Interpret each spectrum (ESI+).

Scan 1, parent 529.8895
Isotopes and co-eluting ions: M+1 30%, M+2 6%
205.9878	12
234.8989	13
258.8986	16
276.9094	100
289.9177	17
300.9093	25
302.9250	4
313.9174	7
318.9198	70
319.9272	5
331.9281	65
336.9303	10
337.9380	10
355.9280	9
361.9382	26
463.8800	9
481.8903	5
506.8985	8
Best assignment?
Reads as inorganic or metal-containing ion. Estimated probability 0.80. Retention time: 38.5 min.

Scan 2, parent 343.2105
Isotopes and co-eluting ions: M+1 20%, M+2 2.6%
57.0702	14	C4H9+
111.0077	7	C5H3O3+
139.0027	100
157.0132	88	C6H5O5+
What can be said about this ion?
Tentatively tributyl (Z)-prop-1-ene-1,2,3-tricarboxylate, CCCCOC(=O)C=C(CC(=O)OCCCC)C(=O)OCCCC or a related isomer (C18H30O6, [M+H]+). Estimated probability 0.53. Retention time: 38.5 min.

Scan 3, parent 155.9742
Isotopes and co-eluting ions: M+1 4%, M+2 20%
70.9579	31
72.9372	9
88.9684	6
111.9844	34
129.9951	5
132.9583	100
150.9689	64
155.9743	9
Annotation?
Reads as inorganic or metal-containing ion. Estimated probability 0.80. Retention time: 38.5 min.

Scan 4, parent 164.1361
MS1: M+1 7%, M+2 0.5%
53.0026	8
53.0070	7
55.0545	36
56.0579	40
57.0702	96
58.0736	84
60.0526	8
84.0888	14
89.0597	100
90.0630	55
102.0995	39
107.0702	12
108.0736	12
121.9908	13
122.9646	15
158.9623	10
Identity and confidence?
Losses from the precursor: C4H8 to 108.0736. Retention time: 38.5 min.

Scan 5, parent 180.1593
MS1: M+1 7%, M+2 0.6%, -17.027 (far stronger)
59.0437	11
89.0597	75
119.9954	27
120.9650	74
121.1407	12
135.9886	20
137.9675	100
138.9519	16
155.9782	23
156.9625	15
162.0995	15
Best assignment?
Reads as inorganic or metal-containing ion. A better scan would help confirm this. Estimated probability 0.78. Retention time: 38.5 min.

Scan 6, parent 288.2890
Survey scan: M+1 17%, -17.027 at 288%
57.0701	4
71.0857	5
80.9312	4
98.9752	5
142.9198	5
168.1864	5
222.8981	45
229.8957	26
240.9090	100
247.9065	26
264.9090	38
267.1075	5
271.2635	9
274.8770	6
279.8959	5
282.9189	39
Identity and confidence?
Composition C17H38NO2+; not identified further. Much of the strong signal is not assigned to this ion. Retention time: 38.5 min.

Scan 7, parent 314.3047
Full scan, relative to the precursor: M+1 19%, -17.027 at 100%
57.0701	53	C4H9+
69.0700	65	C5H9+
71.0856	20	C5H11+
81.0699	55	C6H9+
83.0855	60	C6H11+
95.0856	45	C7H11+
97.0647	18	C6H9O+
97.1012	58	C7H13+
107.0854	35	C8H11+
109.1011	20	C8H13+
111.1169	20	C8H15+
121.1012	57	C9H13+
135.1168	38	C10H15+
149.1324	42	C11H17+
265.2526	17	C18H33O+
266.9254	48
272.9149	44
308.9361	100
Best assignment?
Composition C19H40NO2+; not identified further. Estimated probability 1.00. Retention time: 38.6 min.

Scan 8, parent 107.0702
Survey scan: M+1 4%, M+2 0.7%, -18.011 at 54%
63.0443	6	C2H7O2+
79.0543	6
89.0597	100	C4H9O2+
91.0543	14
107.0703	6	C4H11O3+ (precursor)
Best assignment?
Tentative composition C4H11O3+. The call may need more than this one scan. Estimated probability 0.70. Retention time: 38.6 min.
Candidates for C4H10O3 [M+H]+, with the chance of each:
Diethylene glycol, OCCOCCO 0.50
not listed 0.50

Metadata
Species: Mus musculus
Mass spectrometer: Thermo Exactive Plus Orbitrap
Treatment: cystine starvation
Method: HILIC, positive mode
Time: 9 h
Genotype: wild type
Material: bone marrow-derived macrophages
Sample: chromatography: HILIC; XBridge BEH Amide (150 x 2.1mm, 2.5um)
Project: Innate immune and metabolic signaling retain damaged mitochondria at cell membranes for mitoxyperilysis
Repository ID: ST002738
